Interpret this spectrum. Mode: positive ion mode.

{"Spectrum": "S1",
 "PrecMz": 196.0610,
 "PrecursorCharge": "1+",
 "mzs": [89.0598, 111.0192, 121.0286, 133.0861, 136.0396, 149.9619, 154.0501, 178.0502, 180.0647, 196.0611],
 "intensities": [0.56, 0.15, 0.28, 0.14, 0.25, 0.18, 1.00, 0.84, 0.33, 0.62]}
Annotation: C9H10NO4+; most likely C9H9NO4 as [M+H]+. No structure assigned. RT 30 s.
Ranked candidates for C9H9NO4 [M+H]+: N-Acetyl Mesalazine, CC(=O)Nc1ccc(O)c(C(=O)O)c1 26% | 4-acetamidosalicylic acid, CC(=O)Nc1ccc(C(=O)O)c(O)c1 9% | not listed 65%
Assigned peaks: m/z 121.0286 C7H5O2+ | m/z 136.0396 C7H6NO2+ | m/z 154.0501 C7H8NO3+ | m/z 178.0502 C9H8NO3+ | m/z 196.0611 C9H10NO4+ (precursor)

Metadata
Organism: Homo sapiens
Instrument: Q Exactive
Study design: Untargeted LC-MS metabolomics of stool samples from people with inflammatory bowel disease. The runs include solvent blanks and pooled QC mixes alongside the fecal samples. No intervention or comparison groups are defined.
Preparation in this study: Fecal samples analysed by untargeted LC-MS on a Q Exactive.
Material: feces
Clinical group: inflammatory bowel disease
Data set: IBD Stool Samples Metabolomics
Keywords: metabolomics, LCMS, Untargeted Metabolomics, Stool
